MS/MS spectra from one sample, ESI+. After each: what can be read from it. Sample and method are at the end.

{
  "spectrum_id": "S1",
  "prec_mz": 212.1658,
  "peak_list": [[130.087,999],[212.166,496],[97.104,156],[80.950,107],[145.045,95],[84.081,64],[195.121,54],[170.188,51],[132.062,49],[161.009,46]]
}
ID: C12H22NO2+; most likely C12H21NO2 as [M+H]+. No structure assigned. A better scan would help confirm this. Estimated probability 0.86. Retention 12.6 min.
Peak assignments: 84.081: C5H10N+; 130.087: C6H12NO2+ (C6H10 lost); 212.166: C12H22NO2+ (precursor)
Ranked candidates for C12H21NO2 [M+H]+: 1-(cyclohexylamino)cyclopentane-1-carboxylic acid, O=C(O)C1(NC2CCCCC2)CCCC1: 0.18; 1-cyclohexylpiperidine-4-carboxylic acid, O=C(O)C1CCN(C2CCCCC2)CC1: 0.08; none of these: 0.74

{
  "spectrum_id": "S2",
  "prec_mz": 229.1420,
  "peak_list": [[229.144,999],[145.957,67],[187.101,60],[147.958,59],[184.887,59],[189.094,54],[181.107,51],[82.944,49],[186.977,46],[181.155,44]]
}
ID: Tentative composition C12H21O4+. A better scan would help confirm this. Retention 12.7 min.

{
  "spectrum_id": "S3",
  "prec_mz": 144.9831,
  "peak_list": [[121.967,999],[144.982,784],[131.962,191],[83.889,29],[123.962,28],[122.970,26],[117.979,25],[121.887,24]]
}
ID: Reads as inorganic or metal-containing ion. Estimated probability 0.80. Retention 12.8 min.

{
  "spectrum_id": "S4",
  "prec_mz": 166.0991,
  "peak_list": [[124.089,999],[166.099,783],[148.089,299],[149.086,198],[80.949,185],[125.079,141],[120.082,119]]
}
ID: Losses from the precursor: H2O to 148.089, C2H2O to 124.089. Retention 12.8 min.

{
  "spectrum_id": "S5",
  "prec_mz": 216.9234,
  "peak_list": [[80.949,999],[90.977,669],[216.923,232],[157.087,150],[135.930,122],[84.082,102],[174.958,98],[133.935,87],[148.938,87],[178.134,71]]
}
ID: Probably not a sample metabolite as such: salt cluster ion, C2H2O4ClNa4+. A better scan would help confirm this. Estimated probability 0.95. Retention 13.1 min.

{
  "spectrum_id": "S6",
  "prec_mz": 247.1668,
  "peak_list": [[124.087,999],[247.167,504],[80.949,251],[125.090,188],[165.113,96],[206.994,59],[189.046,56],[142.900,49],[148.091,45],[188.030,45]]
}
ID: Tentative composition C12H19N6+. A better scan would help confirm this. Estimated probability 0.90. Retention 13.1 min.
Peak assignments: 124.087: C6H10N3+; 165.113: C8H13N4+ (C4H6N2 lost); 247.167: C12H19N6+ (precursor)

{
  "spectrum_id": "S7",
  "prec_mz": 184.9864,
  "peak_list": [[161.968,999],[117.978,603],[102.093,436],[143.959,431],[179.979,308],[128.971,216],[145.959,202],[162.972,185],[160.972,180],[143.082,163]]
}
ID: Reads as inorganic or metal-containing ion. Estimated probability 0.80. Retention 13.1 min.

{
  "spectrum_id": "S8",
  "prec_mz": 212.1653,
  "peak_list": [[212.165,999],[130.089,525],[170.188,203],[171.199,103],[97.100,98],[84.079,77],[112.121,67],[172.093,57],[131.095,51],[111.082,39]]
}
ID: The ion is C12H22NO2+. A better scan would help confirm this. Retention 13.1 min.

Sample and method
Mass spectrometer: maXis
Run details: run type: pooled QC
Data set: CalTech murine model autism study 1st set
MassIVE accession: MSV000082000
